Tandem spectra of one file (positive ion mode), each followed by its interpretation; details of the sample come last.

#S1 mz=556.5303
90.9769(0.107);
97.0658(0.075) "C6H9O+";
108.0952(0.059);
135.1202(0.063);
216.9205(0.066);
228.8343(0.079);
247.2408(0.065) "C18H31+";
265.2569(0.171);
266.2882(0.093);
268.2638(0.054) "C17H34NO+";
283.2650(0.212) "C18H35O2+";
284.3004(0.059);
311.2401(0.053);
311.2944(1.000) "C20H39O2+";
311.7823(0.051);
312.3014(0.229);
314.8951(0.050);
333.2773(0.069);
342.7789(0.078);
353.8123(0.069);
429.3189(0.049);
518.9980(0.054);
521.5120(0.060);
538.5273(0.203);
539.5278(0.082);
553.3401(0.110);
553.8563(0.171);
556.5353(0.303) "precursor"
Best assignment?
Tentatively FAHFA 34:0, CCCCCCCCCCCCCCCC(=O)OC(CCCCCCCCC)CCCCCCCC(=O)O or a related isomer (C34H66O4, [M+NH4]+). Retention 9.2 min.

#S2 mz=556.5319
109.1005(0.057) "C8H13+";
117.0948(0.051);
121.1004(0.140) "C9H13+";
125.0942(0.086);
135.1147(0.052);
139.1130(0.056) "C9H15O+";
149.1323(0.108) "C11H17+";
218.8846(0.062);
229.2050(0.123);
237.2237(0.088);
247.2392(0.123);
252.8828(0.051);
265.2539(0.199) "C18H33O+";
266.2806(0.083);
283.2598(0.072);
311.2947(1.000) "C20H39O2+";
312.3028(0.249);
313.2972(0.077);
333.2762(0.088);
340.7396(0.056);
538.5318(0.121);
553.6296(0.096);
553.8590(0.093);
554.3538(0.094);
554.4185(0.056);
554.5546(0.051);
554.8867(0.057);
556.5275(0.303) "precursor"
Identity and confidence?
Tentatively FAHFA 34:0, CCCCCCCCCCCCCCCC(=O)OC(CCCCCCCCC)CCCCCCCC(=O)O or a related isomer (C34H66O4, [M+NH4]+). Retention 9.2 min.
Structure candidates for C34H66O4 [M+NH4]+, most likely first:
0.05 FAHFA 34:0, CCCCCCCCCCCCCCCC(=O)OC(CCCCCCCCC)CCCCCCCC(=O)O
0.04 10-O-tridecan-7-yl 1-O-undecan-6-yl decanedioate, CCCCCCC(CCCCCC)OC(=O)CCCCCCCCC(=O)OC(CCCCC)CCCCC
0.03 didodecan-5-yl decanedioate, CCCCCCCC(CCCC)OC(=O)CCCCCCCCC(=O)OC(CCCC)CCCCCCC
0.88 something else

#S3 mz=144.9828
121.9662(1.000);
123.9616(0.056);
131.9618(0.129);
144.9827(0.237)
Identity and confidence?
Likely inorganic or metal-containing ion. Retention 9.3 min.

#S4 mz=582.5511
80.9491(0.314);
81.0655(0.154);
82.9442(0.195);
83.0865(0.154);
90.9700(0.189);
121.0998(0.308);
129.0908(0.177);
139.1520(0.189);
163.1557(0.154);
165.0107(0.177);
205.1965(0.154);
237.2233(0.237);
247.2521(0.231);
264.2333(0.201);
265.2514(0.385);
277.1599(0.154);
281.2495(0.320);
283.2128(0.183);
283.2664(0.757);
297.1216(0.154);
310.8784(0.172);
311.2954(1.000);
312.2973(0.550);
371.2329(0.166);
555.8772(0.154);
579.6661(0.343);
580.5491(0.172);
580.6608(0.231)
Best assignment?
Best ion formula, uncertain: C36H72NO4+. This scan alone may not settle the call. Much of the strong signal is not assigned to this ion. Retention 9.3 min.

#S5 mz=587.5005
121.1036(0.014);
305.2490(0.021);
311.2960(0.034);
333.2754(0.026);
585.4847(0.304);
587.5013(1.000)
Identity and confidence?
Ion formula C36H68NaO4+; adduct and structure open. Retention 9.3 min.

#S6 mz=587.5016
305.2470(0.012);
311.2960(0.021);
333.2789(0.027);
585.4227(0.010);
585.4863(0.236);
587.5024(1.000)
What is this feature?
Ion formula C36H68NaO4+; adduct and structure open. Retention 9.3 min.

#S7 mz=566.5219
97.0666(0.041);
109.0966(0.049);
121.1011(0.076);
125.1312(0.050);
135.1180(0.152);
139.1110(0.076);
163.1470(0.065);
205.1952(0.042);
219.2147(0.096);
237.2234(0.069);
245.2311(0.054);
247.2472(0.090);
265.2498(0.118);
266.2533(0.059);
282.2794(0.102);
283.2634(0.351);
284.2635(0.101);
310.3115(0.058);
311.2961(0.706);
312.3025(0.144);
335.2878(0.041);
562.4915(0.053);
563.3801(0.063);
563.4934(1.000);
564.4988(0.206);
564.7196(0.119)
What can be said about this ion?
Fragments with one fitting formula: 135.1180 C10H15+, 121.1011 C9H13+. Retention 9.3 min.

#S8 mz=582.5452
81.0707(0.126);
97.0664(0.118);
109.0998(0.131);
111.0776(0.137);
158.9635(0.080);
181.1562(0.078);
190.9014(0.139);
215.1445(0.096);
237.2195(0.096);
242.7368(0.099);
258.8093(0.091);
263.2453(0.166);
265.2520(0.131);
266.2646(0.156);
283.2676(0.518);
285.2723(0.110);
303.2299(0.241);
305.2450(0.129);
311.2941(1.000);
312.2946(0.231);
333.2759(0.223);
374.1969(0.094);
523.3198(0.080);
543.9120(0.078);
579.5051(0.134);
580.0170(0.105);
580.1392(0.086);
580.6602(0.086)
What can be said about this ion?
Ion C36H72NO4+, likely [M+NH4]+ of C36H68O4; structure open. Retention 9.3 min.

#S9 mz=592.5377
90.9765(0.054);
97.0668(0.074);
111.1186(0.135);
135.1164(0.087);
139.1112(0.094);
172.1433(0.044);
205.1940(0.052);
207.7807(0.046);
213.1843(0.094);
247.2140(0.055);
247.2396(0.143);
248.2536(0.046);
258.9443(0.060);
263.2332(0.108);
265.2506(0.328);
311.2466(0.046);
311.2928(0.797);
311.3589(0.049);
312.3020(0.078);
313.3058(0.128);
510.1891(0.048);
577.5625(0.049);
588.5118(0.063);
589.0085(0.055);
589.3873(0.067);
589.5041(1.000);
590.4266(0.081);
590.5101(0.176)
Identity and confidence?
Best ion formula, uncertain: C38H71O4+. The selected precursor is its M+1 isotope peak. Retention 9.3 min.

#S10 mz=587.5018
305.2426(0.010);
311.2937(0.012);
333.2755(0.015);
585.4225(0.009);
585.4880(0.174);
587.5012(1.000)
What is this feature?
Ion formula C36H68NaO4+; adduct and structure open. Retention 9.3 min.

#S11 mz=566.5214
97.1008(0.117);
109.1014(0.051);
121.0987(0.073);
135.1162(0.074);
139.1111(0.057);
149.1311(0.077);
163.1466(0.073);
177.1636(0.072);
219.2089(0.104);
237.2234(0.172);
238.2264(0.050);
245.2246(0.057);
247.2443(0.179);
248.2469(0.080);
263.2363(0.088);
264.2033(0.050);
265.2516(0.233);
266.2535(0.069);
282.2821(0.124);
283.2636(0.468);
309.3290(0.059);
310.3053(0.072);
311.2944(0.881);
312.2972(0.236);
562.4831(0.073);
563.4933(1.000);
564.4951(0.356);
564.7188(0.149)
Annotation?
Fragments with one fitting formula: 109.1014 C8H13+, 97.1008 C7H13+. Retention 9.3 min.

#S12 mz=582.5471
84.0888(0.070);
97.1009(0.127) "C7H13+";
98.1074(0.061);
125.1339(0.092);
135.0886(0.076);
137.1375(0.065);
138.0627(0.061);
151.1457(0.063);
156.8799(0.070);
163.1445(0.102);
219.2136(0.133);
237.2243(0.080);
245.2272(0.096) "C18H29+";
247.2399(0.063);
264.2373(0.057);
277.1685(0.080);
281.2480(0.168) "C18H33O2+";
283.2655(0.677) "C18H35O2+";
284.2740(0.057);
303.2287(0.086);
305.2422(0.059);
311.2960(1.000) "C20H39O2+";
311.9250(0.063);
312.2967(0.112);
333.2768(0.110);
579.5865(0.057);
579.6743(0.086);
580.3455(0.086)
Identity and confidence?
Best ion formula, uncertain: C36H72NO4+. Retention 9.3 min.

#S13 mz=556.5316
95.0886(0.063);
129.0709(0.047) "C10H9+";
139.1501(0.060);
149.1326(0.086) "C11H17+";
153.1255(0.046);
158.9633(0.058);
195.1782(0.049);
205.1986(0.073);
219.2140(0.049);
226.9479(0.051);
235.1614(0.051);
237.2182(0.066);
247.2443(0.147);
248.2468(0.135);
265.2516(0.152) "C18H33O+";
266.2562(0.081);
266.7690(0.086);
283.2560(0.109);
311.2303(0.049);
311.2605(0.070);
311.2946(1.000) "C20H39O2+";
312.2956(0.136);
333.2736(0.210);
341.3221(0.052);
521.5291(0.046);
530.3425(0.051);
553.3227(0.052);
556.5342(0.118) "precursor"
Annotation?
Tentatively FAHFA 34:0, CCCCCCCCCCCCCCCC(=O)OC(CCCCCCCCC)CCCCCCCC(=O)O or a related isomer (C34H66O4, [M+NH4]+). Retention 9.3 min.

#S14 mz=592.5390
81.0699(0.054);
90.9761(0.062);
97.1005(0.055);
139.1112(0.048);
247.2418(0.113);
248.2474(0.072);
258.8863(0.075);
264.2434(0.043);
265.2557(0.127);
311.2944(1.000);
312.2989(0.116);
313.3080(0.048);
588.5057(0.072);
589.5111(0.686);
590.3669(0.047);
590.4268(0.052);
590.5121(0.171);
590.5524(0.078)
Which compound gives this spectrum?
Best ion formula, uncertain: C38H71O4+. The selected precursor is its M+1 isotope peak. Retention 9.3 min.

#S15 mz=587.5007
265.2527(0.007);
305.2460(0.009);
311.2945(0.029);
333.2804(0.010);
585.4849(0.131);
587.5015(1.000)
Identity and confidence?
Ion formula C36H68NaO4+; adduct and structure open. Retention 9.3 min.

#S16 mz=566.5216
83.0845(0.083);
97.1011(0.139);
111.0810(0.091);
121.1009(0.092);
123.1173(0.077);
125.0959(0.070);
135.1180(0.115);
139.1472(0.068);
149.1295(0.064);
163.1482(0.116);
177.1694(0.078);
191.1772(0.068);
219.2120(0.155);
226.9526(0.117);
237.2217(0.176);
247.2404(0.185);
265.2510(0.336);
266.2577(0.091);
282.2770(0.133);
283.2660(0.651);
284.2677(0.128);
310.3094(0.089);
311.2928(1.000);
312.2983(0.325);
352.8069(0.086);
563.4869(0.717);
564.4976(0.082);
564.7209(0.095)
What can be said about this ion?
Fragments with one fitting formula: 163.1482 C12H19+, 139.1472 C10H19+, 135.1180 C10H15+, 123.1173 C9H15+, 121.1009 C9H13+, 97.1011 C7H13+, 83.0845 C6H11+. Retention 9.3 min.

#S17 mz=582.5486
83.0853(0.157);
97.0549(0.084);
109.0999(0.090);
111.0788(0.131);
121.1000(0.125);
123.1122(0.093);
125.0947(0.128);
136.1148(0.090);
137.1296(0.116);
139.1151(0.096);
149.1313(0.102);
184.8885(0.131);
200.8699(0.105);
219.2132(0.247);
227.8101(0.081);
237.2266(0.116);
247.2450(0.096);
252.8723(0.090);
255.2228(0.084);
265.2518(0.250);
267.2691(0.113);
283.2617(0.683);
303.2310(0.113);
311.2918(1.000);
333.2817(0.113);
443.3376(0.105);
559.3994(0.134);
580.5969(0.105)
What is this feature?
Best ion formula, uncertain: C36H72NO4+. This scan alone may not settle the call. Retention 9.3 min.

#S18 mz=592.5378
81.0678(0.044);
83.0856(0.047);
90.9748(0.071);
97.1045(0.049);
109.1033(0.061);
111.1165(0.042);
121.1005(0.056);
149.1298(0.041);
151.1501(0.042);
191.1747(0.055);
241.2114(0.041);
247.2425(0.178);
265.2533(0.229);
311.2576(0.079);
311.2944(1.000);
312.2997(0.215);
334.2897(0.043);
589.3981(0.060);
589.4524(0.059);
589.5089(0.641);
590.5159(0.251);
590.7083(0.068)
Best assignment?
Best ion formula, uncertain: C38H71O4+. The selected precursor is its M+1 isotope peak. Retention 9.3 min.

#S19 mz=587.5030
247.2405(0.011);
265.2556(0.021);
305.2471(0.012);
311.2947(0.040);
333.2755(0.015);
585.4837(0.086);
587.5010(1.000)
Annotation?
Ion formula C36H68NaO4+; adduct and structure open. Retention 9.4 min.

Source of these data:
Organism or sample type: Homo sapiens
Acquired on: impact
Run details: extract: ethanol-water (9:1); material: feces; time: day 18; method: C18 reverse phase, ESI positive, Maxis Impact HD; clinical group: healthy
Study: Malawi Legume Study
Repository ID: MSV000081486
